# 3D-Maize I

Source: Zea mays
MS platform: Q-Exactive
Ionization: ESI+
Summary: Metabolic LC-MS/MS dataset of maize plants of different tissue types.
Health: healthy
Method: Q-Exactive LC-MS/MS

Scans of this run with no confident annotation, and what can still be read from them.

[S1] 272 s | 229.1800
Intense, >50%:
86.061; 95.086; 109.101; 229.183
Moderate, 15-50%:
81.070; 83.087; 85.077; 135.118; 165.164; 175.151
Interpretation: Precursor loses CH2O2 + H2O to 165.164. Low-mass fragments fit 165.164 C12H21+, 109.101 C8H13+, 95.086 C7H11+, 81.070 C6H9+.

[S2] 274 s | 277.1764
Intense, >50%:
87.045 [C4H7O2+]; 172.097 [C8H14NO3+]
Faint, <15%:
86.061; 133.067; 149.023 [C8H5O3+]; 158.081 [C7H12NO3+]; 172.076; 173.103; 213.926
Interpretation: Ion formula probably C12H25N2O5+. Confidence 0.90.

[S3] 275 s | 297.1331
Intense, >50%:
133.065 [C9H9O+]
Faint, <15%:
134.070; 232.927; 250.943; 297.131 [C15H21O6+ precursor]
Interpretation: Likely formula C15H20O6 ([M+H]+, ion C15H21O6+). A better scan would help confirm this. Confidence 0.81.

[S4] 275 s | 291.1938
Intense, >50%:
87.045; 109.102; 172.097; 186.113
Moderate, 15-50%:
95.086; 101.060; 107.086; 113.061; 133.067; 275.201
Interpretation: Ion formula probably C18H27O3+.

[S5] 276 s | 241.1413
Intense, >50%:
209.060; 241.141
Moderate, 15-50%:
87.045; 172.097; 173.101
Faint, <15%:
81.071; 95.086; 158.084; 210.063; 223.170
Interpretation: Low-mass fragments fit 87.045 C4H7O2+.

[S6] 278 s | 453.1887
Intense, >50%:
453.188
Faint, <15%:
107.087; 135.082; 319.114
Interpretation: Ion formula probably C24H30NaO7+. A better scan would help confirm this.

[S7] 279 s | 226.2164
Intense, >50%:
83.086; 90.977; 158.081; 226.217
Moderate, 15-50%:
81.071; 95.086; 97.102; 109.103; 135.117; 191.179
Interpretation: Composition C14H28NO+; not identified further. Some main peaks are unassigned, so the spectrum may be mixed.

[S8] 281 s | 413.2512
Intense, >50%:
413.251 [C20H38NaO7+ precursor]
Moderate, 15-50%:
119.086 [C9H11+]; 227.125 [C10H20NaO4+]
Faint, <15%:
81.071; 87.045 [C4H7O2+]; 107.087; 133.065 [C9H9O+]; 135.082 [C9H11O+]; 209.118 [C12H17O3+]; 228.132
Interpretation: Likely formula C20H38O7 ([M+Na]+, ion C20H38NaO7+). Confidence 0.77.

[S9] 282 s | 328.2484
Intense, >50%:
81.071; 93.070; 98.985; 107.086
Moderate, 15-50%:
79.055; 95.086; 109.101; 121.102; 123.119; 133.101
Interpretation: Composition C18H34NO4+; not identified further. A better scan would help confirm this.

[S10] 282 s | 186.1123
Intense, >50%:
87.045 [C4H7O2+]; 101.060 [C5H9O2+]
Moderate, 15-50%:
88.022; 186.113 [C9H16NO3+ precursor]
Faint, <15%:
84.961; 86.061 [C4H8NO+]; 109.102 [C8H13+]; 123.945; 163.943; 181.951
Interpretation: Ion formula probably C9H16NO3+. Confidence 0.78.

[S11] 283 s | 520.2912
Intense, >50%:
443.207 [C25H31O7+]
Moderate, 15-50%:
119.086 [C9H11+]; 129.056; 133.065 [C9H9O+]; 133.102 [C10H13+]; 135.080 [C9H11O+]; 149.060 [C9H9O2+]; 444.209
Faint, <15%:
83.051; 111.046
Interpretation: Likely formula C28H38O8 ([M+NH4]+, ion C28H42NO8+). Confidence 0.77.

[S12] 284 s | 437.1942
Intense, >50%:
437.193 [C24H30NaO6+ precursor]
Faint, <15%:
81.071 [C6H9+]; 91.085; 109.102 [C8H13+]; 123.118; 149.023 [C8H5O3+]; 167.035 [C8H7O4+]; 195.123 [C8H19O5+]; 225.080; 303.123 [C17H19O5+]
Interpretation: Ion formula probably C24H30NaO6+. A better scan would help confirm this. Confidence 0.80.

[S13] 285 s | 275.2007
Intense, >50%:
172.097
Moderate, 15-50%:
87.045 [C4H7O2+]; 119.086 [C9H11+]; 133.101 [C10H13+]; 173.133 [C13H17+]; 275.200 [C18H27O2+ precursor]
Faint, <15%:
121.101 [C9H13+]; 135.081 [C9H11O+]; 145.101 [C11H13+]; 159.117 [C12H15+]
Interpretation: Likely formula C18H26O2 ([M+H]+, ion C18H27O2+). Confidence 0.73.

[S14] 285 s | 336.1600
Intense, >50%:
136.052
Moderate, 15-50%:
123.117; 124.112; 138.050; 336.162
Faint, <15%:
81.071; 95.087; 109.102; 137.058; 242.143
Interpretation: Low-mass fragments fit 124.112 C8H14N+.

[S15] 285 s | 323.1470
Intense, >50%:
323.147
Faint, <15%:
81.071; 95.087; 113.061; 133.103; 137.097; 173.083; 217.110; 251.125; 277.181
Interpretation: Ion formula probably C15H24NaO6+. A better scan would help confirm this.

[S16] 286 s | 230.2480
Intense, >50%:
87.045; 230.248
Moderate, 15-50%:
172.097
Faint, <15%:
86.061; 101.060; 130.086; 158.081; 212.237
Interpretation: Ion formula probably C14H32NO+. The call may need more than this one scan. Some main peaks are unassigned, so the spectrum may be mixed.

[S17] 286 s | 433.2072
Intense, >50%:
155.070 [C8H11O3+]
Moderate, 15-50%:
173.081 [C8H13O4+]; 217.107 [C10H17O5+]; 433.207 [C20H33O10+ precursor]
Faint, <15%:
83.050; 111.044 [C6H7O2+]; 127.077; 133.065 [C9H9O+]; 156.074; 389.180 [C18H29O9+]
Interpretation: [M+H]+ of C20H32O10; best candidate, uncertain: 1,4,7,14,17,20-hexaoxacyclohexacosane-8,13,21,26-tetrone, O=C1CCCCC(=O)OCCOCCOC(=O)CCCCC(=O)OCCOCCO1. Class: Carboxylic acids and derivatives. Confidence 0.67.
Structure candidates for C20H32O10 [M+H]+, most likely first: 1,4,7,14,17,20-hexaoxacyclohexacosane-8,13,21,26-tetrone, O=C1CCCCC(=O)OCCOCCOC(=O)CCCCC(=O)OCCOCCO1 (0.67); none of these (0.33)

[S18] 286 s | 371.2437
Intense, >50%:
99.081 [C6H11O+]; 109.101 [C8H13+]; 167.107 [C10H15O2+]; 185.117 [C10H17O3+]
Moderate, 15-50%:
81.071 [C6H9+]; 105.071; 107.086 [C8H11+]; 133.101 [C10H13+]; 151.112 [C10H15O+]
Faint, <15%:
123.119
Interpretation: Ion formula probably C20H35O6+. Another ion of the same compound would help confirm this. Confidence 0.69.

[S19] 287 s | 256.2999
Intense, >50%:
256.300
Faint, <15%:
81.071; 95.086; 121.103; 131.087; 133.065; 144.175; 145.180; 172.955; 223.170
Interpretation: Ion formula probably C17H38N+.

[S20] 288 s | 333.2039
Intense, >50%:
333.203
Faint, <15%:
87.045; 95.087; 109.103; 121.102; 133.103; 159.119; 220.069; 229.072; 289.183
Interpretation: Ion formula probably C18H30NaO4+. A better scan would help confirm this.

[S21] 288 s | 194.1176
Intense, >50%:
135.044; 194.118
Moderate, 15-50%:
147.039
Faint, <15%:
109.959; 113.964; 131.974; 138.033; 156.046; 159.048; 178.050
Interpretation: Composition C11H16NO2+; not identified further.

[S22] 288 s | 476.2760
Intense, >50%:
304.263 [C20H34NO+]
Moderate, 15-50%:
305.267
Faint, <15%:
81.070; 98.061; 133.065 [C9H9O+]; 297.134
Interpretation: Ion formula probably C23H43NO7P+. A better scan would help confirm this. Confidence 0.52.

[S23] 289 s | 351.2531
Intense, >50%:
81.070 [C6H9+]; 95.086 [C7H11+]; 261.221 [C18H29O+]
Moderate, 15-50%:
93.070 [C7H9+]; 107.086 [C8H11+]; 109.102 [C8H13+]; 121.101 [C9H13+]; 135.117 [C10H15+]; 149.132 [C11H17+]; 243.211 [C18H27+]
Interpretation: Tentatively the lipid FA 18:3 ester of lactic acid (C21H34O4, [M+H]+). Confidence 0.54.

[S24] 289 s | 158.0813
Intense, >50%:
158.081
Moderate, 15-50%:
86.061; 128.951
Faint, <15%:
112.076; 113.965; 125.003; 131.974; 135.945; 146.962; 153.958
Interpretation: Reads as inorganic or metal-containing ion. A better scan would help confirm this. Confidence 0.78.

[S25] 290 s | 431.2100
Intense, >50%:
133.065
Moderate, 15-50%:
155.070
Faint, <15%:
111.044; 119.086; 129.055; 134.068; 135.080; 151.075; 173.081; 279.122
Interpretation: Tentative formulas, best first: C21H35O7S+ (90% of fragment height). Assuming C21H35O7S+: main product ions: 173.081 C8H13O4+, 155.070 C8H11O3+, 151.075 C9H11O2+, 135.080 C9H11O+, 133.065 C9H9O+, 129.055 C6H9O3+, 119.086 C9H11+, 111.044 C6H7O2+.

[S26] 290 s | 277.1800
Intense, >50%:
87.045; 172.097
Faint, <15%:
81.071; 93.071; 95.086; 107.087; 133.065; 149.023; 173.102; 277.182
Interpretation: Ion formula probably C17H25O3+. A better scan would help confirm this. Some main peaks are unassigned, so the spectrum may be mixed.

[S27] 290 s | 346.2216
Intense, >50%:
101.060 [C5H9O2+]; 111.044 [C6H7O2+]; 129.055 [C6H9O3+]; 147.065 [C6H11O4+]
Moderate, 15-50%:
81.071; 83.051; 95.087; 163.148 [C12H19+]; 181.159 [C12H21O+]; 199.172
Interpretation: Ion formula probably C17H32NO6+. A better scan would help confirm this. Confidence 0.72.

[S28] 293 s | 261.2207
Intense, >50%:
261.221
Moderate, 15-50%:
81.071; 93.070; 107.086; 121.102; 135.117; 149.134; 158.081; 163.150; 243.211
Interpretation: Composition C18H29O+; not identified further.

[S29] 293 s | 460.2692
Intense, >50%:
119.086 [C9H11+]
Moderate, 15-50%:
135.080 [C9H11O+]
Faint, <15%:
107.086 [C8H11+]; 120.089; 415.211
Interpretation: Likely formula C26H34O6 ([M+NH4]+, ion C26H38NO6+). A better scan would help confirm this. Confidence 0.72.

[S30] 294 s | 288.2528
Intense, >50%:
106.087 [C4H12NO2+]
Moderate, 15-50%:
88.076 [C4H10NO+]; 227.200 [C14H27O2+]; 249.110
Faint, <15%:
135.081 [C9H11O+]; 169.052; 178.057; 225.185 [C14H25O2+]; 236.089; 245.095
Interpretation: Likely Lauryl diethanolamide, CCCCCCCCCCCC(=O)N(CCO)CCO or a close isomer (C16H33NO3, [M+H]+). Class: Fatty Acyls. A better scan would help confirm this. Confidence 0.90.
Structure candidates for C16H33NO3 [M+H]+, most likely first: Lauryl diethanolamide, CCCCCCCCCCCC(=O)N(CCO)CCO (0.14); none of these (0.86)
